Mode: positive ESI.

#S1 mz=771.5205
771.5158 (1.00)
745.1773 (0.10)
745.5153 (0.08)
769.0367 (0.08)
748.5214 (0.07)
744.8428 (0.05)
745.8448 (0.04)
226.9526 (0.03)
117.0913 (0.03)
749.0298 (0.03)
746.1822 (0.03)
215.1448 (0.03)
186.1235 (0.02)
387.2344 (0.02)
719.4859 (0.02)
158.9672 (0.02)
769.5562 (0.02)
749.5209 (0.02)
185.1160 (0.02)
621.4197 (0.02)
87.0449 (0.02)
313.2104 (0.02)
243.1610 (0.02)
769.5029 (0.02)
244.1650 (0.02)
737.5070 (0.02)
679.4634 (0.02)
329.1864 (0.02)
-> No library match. No formula scored well. Low-mass fragments fit 117.0913 C6H13O2+, 87.0449 C4H7O2+. Elutes at 519 s.

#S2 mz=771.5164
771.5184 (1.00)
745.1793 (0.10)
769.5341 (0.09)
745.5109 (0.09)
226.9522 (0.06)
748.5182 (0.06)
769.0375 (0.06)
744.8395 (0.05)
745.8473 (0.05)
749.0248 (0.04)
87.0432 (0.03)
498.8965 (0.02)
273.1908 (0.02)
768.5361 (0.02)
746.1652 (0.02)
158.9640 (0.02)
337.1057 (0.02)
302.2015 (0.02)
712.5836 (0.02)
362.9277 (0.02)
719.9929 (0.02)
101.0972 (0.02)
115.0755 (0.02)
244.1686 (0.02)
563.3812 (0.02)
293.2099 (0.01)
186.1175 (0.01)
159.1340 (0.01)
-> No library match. No formula scored well. Low-mass fragments fit 115.0755 C6H11O2+, 87.0432 C4H7O2+. Elutes at 520 s.

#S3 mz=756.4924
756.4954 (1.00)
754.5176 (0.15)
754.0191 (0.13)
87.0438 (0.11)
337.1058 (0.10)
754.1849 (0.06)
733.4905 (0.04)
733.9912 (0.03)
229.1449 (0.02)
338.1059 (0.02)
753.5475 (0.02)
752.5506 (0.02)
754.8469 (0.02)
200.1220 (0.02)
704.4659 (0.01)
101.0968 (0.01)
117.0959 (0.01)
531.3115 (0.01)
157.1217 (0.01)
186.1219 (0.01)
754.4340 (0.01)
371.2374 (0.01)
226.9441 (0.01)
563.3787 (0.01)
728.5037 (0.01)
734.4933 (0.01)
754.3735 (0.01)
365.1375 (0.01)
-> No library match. No formula scored well. Low-mass fragments fit 101.0968 C6H13O+, 87.0438 C4H7O2+. Elutes at 523 s.

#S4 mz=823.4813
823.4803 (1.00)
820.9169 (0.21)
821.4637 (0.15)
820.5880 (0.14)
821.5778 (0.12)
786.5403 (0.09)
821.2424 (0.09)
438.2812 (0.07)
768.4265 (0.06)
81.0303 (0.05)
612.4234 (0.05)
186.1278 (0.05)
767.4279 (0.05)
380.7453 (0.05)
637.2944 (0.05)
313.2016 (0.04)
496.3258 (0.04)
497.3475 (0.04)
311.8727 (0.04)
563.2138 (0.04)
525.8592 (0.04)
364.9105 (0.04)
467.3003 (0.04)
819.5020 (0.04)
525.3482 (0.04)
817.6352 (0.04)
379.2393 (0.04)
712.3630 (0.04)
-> Best ion formula, uncertain: C42H72NaO14+. This scan alone may not settle the call. Elutes at 524 s.

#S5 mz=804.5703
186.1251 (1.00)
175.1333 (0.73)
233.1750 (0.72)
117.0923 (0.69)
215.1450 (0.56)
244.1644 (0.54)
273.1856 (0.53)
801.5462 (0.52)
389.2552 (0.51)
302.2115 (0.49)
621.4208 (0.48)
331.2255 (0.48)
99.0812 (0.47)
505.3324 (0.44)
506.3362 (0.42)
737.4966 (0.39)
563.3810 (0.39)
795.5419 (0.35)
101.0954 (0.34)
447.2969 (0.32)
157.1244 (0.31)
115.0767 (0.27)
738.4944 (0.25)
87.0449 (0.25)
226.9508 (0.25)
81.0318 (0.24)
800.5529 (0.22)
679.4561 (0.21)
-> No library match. No formula scored well. Low-mass fragments fit 99.0812 C6H11O+. Elutes at 525 s.

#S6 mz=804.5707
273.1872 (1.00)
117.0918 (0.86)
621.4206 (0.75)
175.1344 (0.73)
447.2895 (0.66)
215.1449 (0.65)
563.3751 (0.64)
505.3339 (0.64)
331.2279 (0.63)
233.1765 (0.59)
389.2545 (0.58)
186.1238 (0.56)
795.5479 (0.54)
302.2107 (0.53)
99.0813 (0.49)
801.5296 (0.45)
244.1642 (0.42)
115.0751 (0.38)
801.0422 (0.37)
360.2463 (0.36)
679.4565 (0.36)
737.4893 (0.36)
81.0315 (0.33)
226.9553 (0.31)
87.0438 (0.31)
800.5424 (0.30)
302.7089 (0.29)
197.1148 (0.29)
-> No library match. No formula scored well. Low-mass fragments fit 117.0918 C6H13O2+, 87.0438 C4H7O2+. Elutes at 525 s.

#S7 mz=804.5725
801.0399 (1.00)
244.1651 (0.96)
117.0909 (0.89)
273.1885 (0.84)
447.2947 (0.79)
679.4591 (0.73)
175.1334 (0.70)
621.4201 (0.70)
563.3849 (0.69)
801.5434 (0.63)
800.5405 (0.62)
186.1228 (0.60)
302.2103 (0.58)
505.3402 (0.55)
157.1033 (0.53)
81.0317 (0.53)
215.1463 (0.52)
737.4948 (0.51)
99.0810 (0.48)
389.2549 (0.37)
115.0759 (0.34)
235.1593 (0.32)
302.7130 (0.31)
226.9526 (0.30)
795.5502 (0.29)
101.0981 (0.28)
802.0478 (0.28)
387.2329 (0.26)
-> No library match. No formula scored well. Low-mass fragments fit 115.0759 C6H11O2+, 99.0810 C6H11O+. Elutes at 526 s.

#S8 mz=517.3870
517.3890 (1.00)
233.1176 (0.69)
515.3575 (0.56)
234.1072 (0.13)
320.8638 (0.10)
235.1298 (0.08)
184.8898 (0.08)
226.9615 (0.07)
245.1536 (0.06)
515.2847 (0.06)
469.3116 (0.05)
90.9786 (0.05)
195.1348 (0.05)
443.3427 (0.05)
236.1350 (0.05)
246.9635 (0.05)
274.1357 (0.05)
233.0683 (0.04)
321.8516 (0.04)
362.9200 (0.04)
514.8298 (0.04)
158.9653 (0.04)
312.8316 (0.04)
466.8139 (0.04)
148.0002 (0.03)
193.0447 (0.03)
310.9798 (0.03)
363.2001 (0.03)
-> Best ion formula, uncertain: C30H54NaO5+. This scan alone may not settle the call. Elutes at 526 s.

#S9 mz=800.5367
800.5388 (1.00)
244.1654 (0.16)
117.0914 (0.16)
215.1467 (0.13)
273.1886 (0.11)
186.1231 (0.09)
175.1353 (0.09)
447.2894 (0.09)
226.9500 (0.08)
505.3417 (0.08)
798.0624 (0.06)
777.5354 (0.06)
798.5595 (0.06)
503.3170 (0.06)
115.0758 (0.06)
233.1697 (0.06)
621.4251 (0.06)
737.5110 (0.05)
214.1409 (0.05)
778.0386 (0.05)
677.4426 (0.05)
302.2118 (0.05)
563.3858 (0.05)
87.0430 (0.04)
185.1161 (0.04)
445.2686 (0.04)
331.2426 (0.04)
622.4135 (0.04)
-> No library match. No formula scored well. Low-mass fragments fit 117.0914 C6H13O2+, 115.0758 C6H11O2+, 87.0430 C4H7O2+. Elutes at 528 s.

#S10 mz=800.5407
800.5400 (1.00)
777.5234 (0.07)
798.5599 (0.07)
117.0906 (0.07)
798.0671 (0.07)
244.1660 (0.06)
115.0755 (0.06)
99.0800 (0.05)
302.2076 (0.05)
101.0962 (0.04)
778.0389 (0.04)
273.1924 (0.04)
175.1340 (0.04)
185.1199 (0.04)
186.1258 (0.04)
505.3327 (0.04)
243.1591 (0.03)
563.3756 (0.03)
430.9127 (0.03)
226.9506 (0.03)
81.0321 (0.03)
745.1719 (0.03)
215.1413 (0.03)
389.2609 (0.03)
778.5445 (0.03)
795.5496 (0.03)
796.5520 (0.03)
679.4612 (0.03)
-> Best ion formula, uncertain: C43H79NO10P+. This scan alone may not settle the call. Elutes at 529 s.

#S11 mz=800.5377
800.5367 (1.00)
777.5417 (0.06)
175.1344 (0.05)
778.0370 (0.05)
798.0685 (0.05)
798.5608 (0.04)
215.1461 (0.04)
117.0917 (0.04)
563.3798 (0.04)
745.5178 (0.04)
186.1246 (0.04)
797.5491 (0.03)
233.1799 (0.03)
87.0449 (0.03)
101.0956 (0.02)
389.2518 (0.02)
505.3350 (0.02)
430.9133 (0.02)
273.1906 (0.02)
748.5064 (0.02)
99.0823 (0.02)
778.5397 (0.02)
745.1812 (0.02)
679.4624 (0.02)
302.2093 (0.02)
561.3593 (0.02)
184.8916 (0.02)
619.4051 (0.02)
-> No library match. No formula scored well. Low-mass fragments fit 117.0917 C6H13O2+, 87.0449 C4H7O2+. Elutes at 530 s.

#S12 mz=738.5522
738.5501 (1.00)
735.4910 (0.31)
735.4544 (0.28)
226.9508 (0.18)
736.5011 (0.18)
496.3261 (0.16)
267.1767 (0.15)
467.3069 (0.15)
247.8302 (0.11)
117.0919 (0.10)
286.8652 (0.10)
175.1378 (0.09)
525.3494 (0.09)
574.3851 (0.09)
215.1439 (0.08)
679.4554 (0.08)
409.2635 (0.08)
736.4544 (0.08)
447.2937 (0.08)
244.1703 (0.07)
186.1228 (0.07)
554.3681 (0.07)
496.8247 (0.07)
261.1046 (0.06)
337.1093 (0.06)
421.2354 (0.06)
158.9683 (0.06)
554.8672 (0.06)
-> Best ion formula, uncertain: C40H77NNaO9+. Another ion of the same compound would help confirm this. Elutes at 530 s.

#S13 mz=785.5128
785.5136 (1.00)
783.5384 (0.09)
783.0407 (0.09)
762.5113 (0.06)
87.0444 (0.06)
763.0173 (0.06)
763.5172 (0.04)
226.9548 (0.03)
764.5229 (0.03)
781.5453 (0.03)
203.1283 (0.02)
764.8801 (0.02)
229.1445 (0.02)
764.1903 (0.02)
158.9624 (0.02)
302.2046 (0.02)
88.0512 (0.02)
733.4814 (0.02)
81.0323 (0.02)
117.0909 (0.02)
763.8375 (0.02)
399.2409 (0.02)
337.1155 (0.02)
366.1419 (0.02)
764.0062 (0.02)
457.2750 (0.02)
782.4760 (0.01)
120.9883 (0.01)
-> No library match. No formula scored well. Low-mass fragments fit 117.0909 C6H13O2+, 87.0444 C4H7O2+. Elutes at 531 s.

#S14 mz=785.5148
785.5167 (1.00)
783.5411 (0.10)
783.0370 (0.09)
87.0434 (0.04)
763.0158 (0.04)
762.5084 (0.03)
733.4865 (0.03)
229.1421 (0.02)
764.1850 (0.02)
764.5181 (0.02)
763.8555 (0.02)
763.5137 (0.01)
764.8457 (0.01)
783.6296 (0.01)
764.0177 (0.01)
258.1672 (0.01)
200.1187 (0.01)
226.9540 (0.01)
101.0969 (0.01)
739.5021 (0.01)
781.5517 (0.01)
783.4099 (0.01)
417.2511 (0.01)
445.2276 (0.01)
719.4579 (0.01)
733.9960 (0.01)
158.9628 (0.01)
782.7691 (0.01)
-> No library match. No formula scored well. Low-mass fragments fit 87.0434 C4H7O2+. Elutes at 532 s.

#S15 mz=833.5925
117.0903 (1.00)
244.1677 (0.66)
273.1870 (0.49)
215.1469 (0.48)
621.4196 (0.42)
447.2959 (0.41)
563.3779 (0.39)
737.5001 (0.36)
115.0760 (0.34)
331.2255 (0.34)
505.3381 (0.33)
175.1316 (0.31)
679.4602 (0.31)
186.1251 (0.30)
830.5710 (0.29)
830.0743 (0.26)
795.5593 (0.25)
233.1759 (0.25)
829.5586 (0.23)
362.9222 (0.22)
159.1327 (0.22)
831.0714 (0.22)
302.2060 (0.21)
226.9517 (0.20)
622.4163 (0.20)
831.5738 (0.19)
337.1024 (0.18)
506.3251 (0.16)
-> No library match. No formula scored well. Low-mass fragments fit 115.0760 C6H11O2+. Elutes at 534 s.

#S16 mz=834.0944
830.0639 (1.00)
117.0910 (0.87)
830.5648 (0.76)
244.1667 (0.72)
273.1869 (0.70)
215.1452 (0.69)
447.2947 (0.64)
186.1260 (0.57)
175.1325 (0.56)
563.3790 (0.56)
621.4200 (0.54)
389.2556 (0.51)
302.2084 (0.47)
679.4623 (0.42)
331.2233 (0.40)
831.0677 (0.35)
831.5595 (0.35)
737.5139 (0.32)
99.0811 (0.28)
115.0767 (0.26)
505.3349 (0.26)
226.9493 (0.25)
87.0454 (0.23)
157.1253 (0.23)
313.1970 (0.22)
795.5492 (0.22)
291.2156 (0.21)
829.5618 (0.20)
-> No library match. No formula scored well. Low-mass fragments fit 117.0910 C6H13O2+, 99.0811 C6H11O+. Elutes at 537 s.

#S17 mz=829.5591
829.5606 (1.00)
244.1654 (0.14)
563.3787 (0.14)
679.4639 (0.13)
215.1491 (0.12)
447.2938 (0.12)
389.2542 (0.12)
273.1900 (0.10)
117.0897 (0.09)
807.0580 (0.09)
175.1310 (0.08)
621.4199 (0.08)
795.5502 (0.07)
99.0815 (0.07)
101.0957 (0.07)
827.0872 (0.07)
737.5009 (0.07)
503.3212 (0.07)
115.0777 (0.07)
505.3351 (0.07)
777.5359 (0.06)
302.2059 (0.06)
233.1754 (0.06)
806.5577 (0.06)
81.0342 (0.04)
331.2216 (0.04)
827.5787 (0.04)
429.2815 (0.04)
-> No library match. No formula scored well. Low-mass fragments fit 81.0342 C5H5O+. Elutes at 538 s.

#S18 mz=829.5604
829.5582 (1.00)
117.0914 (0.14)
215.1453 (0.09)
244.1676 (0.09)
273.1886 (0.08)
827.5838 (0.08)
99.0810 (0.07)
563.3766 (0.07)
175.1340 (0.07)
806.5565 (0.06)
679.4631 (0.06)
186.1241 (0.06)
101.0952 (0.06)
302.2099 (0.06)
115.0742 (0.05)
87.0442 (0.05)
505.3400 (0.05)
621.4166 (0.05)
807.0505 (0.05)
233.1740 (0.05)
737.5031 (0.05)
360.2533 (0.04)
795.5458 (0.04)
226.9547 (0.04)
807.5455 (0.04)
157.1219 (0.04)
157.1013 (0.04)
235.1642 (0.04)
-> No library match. No formula scored well. Low-mass fragments fit 157.1013 C12H13+, 117.0914 C6H13O2+, 99.0810 C6H11O+, 87.0442 C4H7O2+. Elutes at 539 s.

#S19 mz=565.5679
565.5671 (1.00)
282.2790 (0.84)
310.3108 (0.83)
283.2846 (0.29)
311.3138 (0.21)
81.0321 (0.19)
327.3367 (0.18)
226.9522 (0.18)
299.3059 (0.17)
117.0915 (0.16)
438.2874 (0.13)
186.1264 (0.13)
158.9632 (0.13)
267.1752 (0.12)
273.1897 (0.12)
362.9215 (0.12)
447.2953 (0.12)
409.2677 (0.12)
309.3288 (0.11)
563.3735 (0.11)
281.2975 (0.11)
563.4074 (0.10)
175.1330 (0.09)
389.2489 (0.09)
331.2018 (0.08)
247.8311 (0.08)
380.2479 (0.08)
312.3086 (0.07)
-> Best ion formula, uncertain: C36H73N2O2+. Elutes at 539 s.

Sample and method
Organism: Homo sapiens
Acquired on: maXis
Material: feces
Title: Danone fermentation study
Repository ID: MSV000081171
